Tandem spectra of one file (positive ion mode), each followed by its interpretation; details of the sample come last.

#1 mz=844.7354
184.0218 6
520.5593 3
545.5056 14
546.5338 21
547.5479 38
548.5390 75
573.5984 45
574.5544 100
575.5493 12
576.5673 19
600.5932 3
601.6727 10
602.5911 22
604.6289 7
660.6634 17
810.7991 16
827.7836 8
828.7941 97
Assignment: Ion formula C53H98NO6+; adduct and structure open. Class: Glycerolipids. A better scan would help confirm this. Eluted at 69.0 min.
Peaks:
660.6634: C44H86NO2+
602.5911: C40H76NO2+
576.5673: C42H72+•
574.5544: C38H72NO2+
573.5984: C40H77O+
548.5390: C36H70NO2+
547.5479: C37H71O2+

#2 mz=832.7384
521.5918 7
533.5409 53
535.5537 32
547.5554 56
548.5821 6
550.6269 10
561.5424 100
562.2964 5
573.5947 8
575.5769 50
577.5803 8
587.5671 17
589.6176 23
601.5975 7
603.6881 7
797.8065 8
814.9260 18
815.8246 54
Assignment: Ion formula probably C52H98NO6+. Eluted at 69.4 min.

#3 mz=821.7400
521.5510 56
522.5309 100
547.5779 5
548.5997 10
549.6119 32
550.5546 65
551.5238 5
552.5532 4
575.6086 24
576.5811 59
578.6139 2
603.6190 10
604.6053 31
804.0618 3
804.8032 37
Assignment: Ion formula probably C51H98NO6+. What was isolated is the M+1 isotope of that ion. Eluted at 69.5 min.

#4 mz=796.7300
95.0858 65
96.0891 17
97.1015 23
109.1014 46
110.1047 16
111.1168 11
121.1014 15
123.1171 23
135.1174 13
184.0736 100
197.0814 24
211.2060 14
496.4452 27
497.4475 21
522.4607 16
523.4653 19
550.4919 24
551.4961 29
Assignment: Low-mass fragments fit 135.1174 C10H15+, 123.1171 C9H15+, 121.1014 C9H13+, 111.1168 C8H15+, 109.1014 C8H13+, 97.1015 C7H13+, 95.0858 C7H11+. Formula: undetermined. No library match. Eluted at 69.5 min.

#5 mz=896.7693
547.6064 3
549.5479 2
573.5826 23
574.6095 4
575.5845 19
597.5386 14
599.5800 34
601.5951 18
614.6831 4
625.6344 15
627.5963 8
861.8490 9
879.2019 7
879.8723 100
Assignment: Ion formula probably C57H102NO6+. Eluted at 69.5 min.

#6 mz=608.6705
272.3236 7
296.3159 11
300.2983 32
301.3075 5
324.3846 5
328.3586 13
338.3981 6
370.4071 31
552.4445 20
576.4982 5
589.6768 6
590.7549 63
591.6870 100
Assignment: Ion formula probably C41H86NO+. Eluted at 69.6 min.

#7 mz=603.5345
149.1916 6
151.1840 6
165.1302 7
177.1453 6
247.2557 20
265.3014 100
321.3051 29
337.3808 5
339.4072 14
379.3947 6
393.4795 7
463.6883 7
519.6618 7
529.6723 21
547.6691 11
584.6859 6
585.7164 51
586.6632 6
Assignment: Ion formula probably C39H71O4+. Eluted at 69.8 min.

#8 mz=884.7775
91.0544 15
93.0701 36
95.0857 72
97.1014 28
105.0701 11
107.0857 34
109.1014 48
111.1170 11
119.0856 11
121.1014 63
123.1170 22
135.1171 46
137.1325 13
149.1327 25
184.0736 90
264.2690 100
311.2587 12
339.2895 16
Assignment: Low-mass fragments fit 149.1327 C11H17+, 137.1325 C10H17+, 135.1171 C10H15+, 123.1170 C9H15+, 121.1014 C9H13+, 119.0856 C9H11+, 111.1170 C8H15+, 109.1014 C8H13+, 107.0857 C8H11+, 105.0701 C8H9+, 97.1014 C7H13+, 95.0857 C7H11+, 93.0701 C7H9+, 91.0544 C7H7+. Formula: undetermined. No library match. Eluted at 69.9 min.

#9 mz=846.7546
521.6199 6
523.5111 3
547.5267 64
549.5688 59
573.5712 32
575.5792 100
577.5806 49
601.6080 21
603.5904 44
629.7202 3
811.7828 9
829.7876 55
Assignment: Ion formula probably C53H100NO6+. Eluted at 70.0 min.

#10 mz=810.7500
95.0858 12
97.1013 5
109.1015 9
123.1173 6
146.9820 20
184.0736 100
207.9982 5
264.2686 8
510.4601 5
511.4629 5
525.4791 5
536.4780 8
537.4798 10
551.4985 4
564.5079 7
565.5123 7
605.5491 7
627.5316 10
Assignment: Low-mass fragments fit 123.1173 C9H15+, 109.1015 C8H13+, 95.0858 C7H11+. Formula: undetermined. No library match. Eluted at 70.1 min.

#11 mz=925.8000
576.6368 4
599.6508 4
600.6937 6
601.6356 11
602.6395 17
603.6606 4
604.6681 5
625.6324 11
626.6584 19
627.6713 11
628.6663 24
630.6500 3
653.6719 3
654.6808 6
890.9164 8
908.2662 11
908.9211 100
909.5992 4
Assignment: Ion formula probably C59H106NO6+. What was isolated is the M+1 isotope of that ion. Eluted at 70.2 min.

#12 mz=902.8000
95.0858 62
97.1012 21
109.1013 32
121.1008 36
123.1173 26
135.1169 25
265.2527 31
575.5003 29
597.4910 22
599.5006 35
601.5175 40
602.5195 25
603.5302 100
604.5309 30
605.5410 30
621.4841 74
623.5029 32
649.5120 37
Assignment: Low-mass fragments fit 135.1169 C10H15+, 123.1173 C9H15+, 121.1008 C9H13+, 109.1013 C8H13+, 97.1012 C7H13+, 95.0858 C7H11+. Formula: undetermined. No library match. Eluted at 70.3 min.

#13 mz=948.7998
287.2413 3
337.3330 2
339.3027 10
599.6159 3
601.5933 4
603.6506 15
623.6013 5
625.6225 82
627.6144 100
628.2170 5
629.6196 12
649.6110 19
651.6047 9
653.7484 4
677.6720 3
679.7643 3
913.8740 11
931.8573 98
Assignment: Ion formula probably C61H106NO6+. Eluted at 70.3 min.

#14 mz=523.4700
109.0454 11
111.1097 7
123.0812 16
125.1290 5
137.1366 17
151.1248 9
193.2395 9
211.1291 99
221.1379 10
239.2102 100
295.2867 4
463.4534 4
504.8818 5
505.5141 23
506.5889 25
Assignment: Ion formula C33H63O4+; adduct and structure open. A better scan would help confirm this. Eluted at 70.4 min.

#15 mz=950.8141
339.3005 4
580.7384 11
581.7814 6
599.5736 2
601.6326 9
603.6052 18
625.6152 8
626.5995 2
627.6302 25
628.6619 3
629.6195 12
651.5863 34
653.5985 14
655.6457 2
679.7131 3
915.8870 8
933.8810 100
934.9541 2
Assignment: Ion formula probably C61H108NO6+. Eluted at 70.5 min.

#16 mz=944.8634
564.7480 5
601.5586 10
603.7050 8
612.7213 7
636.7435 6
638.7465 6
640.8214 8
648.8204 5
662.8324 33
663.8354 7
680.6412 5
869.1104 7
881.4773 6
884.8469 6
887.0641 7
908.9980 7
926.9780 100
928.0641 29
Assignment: Ion formula probably C60H114NO6+. Some main peaks are unassigned, so the spectrum may be mixed. Eluted at 70.5 min.

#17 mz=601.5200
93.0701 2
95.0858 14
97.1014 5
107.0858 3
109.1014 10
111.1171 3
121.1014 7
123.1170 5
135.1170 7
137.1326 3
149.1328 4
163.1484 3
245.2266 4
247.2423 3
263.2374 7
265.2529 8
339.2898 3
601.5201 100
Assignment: C39H69O4+; most likely C39H70O5 as [M+H-H2O]+. No structure assigned. Eluted at 70.6 min.
Peaks:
601.5201: C39H69O4+ precursor
339.2898: C21H39O3+
265.2529: C18H33O+
263.2374: C18H31O+
247.2423: C18H31+
245.2266: C18H29+
163.1484: C12H19+
149.1328: C11H17+
137.1326: C10H17+
135.1170: C10H15+
123.1170: C9H15+
121.1014: C9H13+
111.1171: C8H15+
109.1014: C8H13+
107.0858: C8H11+
97.1014: C7H13+
95.0858: C7H11+
93.0701: C7H9+

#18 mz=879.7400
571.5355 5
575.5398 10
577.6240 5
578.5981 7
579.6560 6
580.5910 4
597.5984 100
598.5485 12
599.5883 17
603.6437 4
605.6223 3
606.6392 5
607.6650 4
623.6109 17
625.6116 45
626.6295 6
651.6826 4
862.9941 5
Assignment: C55H100NaO6+; most likely C55H100O6 as [M+Na]+. No structure assigned. Class: Glycerolipids. A better scan would help confirm this. Eluted at 70.6 min.
Peaks:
625.6116: C40H81O4+
603.6437: C42H83O+

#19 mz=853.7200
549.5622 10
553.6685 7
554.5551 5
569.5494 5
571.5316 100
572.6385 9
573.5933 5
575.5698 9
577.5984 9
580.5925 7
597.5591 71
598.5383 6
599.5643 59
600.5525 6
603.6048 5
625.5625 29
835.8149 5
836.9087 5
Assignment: Ion formula probably C53H98NaO6+. Eluted at 70.6 min.
Peaks:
603.6048: C39H80NaO2+
599.5643: C37H75O5+
573.5933: C38H78NaO+
571.5316: C35H71O5+
569.5494: C36H73O4+
549.5622: C37H73O2+

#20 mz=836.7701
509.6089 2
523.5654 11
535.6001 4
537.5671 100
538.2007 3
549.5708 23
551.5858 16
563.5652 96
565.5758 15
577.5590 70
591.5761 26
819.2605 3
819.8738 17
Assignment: Ion formula C52H102NO6+; adduct and structure open. A better scan would help confirm this. Eluted at 70.7 min.

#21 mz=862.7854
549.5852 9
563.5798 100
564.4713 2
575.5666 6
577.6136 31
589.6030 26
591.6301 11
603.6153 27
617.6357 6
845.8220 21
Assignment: Ion formula probably C54H104NO6+. A better scan would help confirm this. Eluted at 70.7 min.
Peaks:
563.5798: C38H75O2+

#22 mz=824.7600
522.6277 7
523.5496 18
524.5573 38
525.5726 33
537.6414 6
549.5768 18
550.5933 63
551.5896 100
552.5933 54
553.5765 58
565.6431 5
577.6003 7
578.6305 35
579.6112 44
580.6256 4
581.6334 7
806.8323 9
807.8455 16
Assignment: Ion formula probably C51H100NO6+. What was isolated is the M+2 isotope of that ion. Eluted at 70.7 min.

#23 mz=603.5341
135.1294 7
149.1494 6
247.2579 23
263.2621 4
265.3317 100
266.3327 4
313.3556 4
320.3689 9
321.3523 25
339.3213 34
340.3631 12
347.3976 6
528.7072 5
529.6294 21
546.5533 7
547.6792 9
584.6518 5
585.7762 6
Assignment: Ion formula probably C39H71O4+. Eluted at 70.8 min.

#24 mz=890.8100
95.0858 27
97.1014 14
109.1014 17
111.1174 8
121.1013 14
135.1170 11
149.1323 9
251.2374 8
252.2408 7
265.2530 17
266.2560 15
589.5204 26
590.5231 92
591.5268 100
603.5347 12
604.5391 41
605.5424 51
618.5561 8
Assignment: Ion formula probably C56H106NO6+. What was isolated is the M+2 isotope of that ion. Eluted at 70.9 min.

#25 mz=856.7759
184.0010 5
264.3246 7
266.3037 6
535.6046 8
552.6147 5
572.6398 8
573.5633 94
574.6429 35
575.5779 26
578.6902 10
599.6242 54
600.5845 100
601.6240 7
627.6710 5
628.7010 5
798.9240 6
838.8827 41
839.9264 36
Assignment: Ion formula probably C55H102NO5+. Eluted at 71.0 min.
Peaks:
600.5845: C41H76O2+•
575.5779: C39H75O2+
573.5633: C39H73O2+

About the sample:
Source: Homo sapiens
Acquired on: LTQ Orbitrap Velos
Study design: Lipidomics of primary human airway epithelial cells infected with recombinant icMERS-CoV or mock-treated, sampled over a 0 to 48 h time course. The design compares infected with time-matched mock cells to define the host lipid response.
Run details: extract: MPLEx chloroform/methanol, lipid phase; material: primary human airway epithelial cells; treatment: mock infection; method: lipidomics, positive mode, LC-MS/MS, LTQ Orbitrap Velos; time: 0 h
Study: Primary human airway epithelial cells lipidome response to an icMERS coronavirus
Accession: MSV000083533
